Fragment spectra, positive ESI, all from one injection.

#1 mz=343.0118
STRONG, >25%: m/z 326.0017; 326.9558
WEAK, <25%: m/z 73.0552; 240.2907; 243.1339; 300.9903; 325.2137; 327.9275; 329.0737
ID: Reads as inorganic or metal-containing ion. RT = 3047 s

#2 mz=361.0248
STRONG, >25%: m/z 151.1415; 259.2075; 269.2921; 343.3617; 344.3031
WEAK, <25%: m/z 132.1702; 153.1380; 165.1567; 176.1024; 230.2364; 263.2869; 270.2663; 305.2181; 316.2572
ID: Low-mass fragments fit 153.1380 C9H17N2+. RT = 3055 s

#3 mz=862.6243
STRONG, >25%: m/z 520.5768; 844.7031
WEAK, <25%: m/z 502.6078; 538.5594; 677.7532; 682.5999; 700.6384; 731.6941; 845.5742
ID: Composition C46H88NO13+; not identified further. A better scan would help confirm this. Some main peaks are unassigned, so the spectrum may be mixed. RT = 3059 s

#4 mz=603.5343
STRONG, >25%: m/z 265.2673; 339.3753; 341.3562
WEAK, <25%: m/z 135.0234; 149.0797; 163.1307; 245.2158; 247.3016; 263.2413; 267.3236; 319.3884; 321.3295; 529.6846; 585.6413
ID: Best ion formula, uncertain: C39H71O4+. Some main peaks are unassigned, so the spectrum may be mixed. RT = 3095 s

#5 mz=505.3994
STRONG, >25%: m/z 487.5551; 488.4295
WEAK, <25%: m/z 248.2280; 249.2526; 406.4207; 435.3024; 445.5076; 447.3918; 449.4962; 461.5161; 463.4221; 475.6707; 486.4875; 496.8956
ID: Best ion formula, uncertain: C30H53N2O4+. A better scan would help confirm this. Some main peaks are unassigned, so the spectrum may be mixed. RT = 3099 s

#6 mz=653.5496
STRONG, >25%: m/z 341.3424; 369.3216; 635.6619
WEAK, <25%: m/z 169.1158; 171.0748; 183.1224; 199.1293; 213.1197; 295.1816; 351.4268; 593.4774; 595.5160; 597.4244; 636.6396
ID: Composition C43H73O4+; not identified further. A better scan would help confirm this. RT = 3106 s

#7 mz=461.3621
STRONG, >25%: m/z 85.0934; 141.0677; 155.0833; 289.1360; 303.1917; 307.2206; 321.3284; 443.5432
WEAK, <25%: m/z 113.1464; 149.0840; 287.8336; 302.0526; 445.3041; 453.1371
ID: Composition C29H49O4+; not identified further. A better scan would help confirm this. Some main peaks are unassigned, so the spectrum may be mixed. RT = 3112 s

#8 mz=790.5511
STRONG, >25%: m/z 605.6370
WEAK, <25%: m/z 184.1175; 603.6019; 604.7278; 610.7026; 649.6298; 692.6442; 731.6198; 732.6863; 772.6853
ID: Best ion formula, uncertain: C42H79NO10P+. What was isolated is the M+2 isotope of that ion. RT = 3113 s

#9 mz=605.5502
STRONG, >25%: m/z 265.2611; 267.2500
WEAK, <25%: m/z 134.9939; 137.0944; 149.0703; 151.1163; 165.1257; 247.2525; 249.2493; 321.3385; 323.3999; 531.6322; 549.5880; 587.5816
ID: Composition C39H73O4+; not identified further. A better scan would help confirm this. RT = 3132 s

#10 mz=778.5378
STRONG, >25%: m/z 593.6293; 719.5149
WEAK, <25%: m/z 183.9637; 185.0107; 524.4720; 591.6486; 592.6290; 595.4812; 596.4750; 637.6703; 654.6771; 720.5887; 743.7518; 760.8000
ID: Composition C42H78NNaO8P+; not identified further. A better scan would help confirm this. Some main peaks are unassigned, so the spectrum may be mixed. RT = 3154 s

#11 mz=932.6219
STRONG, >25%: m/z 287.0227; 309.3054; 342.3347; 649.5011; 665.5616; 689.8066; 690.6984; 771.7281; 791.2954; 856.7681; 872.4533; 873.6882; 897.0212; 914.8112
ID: Best ion formula, uncertain: C49H91NO13P+. Some main peaks are unassigned, so the spectrum may be mixed. RT = 3159 s

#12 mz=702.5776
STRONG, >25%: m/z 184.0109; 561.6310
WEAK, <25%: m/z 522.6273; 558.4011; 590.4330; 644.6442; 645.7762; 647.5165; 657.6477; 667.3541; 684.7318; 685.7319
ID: Best ion formula, uncertain: C40H78NO8+. What was isolated is the M+2 isotope of that ion. RT = 3172 s

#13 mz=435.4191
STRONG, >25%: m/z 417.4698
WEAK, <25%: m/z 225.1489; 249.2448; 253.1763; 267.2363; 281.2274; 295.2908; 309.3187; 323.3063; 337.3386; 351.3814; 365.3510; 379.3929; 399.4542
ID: Composition C29H55O2+; not identified further. A better scan would help confirm this. Some main peaks are unassigned, so the spectrum may be mixed. RT = 3178 s

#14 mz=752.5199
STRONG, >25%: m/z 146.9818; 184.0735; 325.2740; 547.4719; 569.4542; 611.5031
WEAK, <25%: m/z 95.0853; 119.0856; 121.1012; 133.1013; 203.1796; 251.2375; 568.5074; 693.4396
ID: Best ion formula, uncertain: C40H76NNaO8P+. RT = 3183 s.
Peaks:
325.2740: C20H37O3+
251.2375: C17H31O+
203.1796: C15H23+
146.9818: C2H5NaO4P+
133.1013: C10H13+
121.1012: C9H13+
119.0856: C9H11+
95.0853: C7H11+

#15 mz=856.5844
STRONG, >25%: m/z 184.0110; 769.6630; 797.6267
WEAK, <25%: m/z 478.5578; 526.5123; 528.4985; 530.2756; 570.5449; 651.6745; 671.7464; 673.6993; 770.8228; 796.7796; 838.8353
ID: Best ion formula, uncertain: C50H83NO8P+. Some main peaks are unassigned, so the spectrum may be mixed. RT = 3189 s

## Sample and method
Sample origin: Homo sapiens
Acquired on: LTQ Orbitrap Velos
Preparation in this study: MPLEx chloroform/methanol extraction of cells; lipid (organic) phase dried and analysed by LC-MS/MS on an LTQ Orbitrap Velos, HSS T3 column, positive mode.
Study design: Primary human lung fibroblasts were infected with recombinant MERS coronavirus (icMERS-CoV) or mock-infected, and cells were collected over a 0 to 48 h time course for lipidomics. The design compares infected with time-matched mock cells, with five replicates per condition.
Material: primary lung fibroblasts
Time: 12 h
Treatment: icMERS-CoV infection
Method: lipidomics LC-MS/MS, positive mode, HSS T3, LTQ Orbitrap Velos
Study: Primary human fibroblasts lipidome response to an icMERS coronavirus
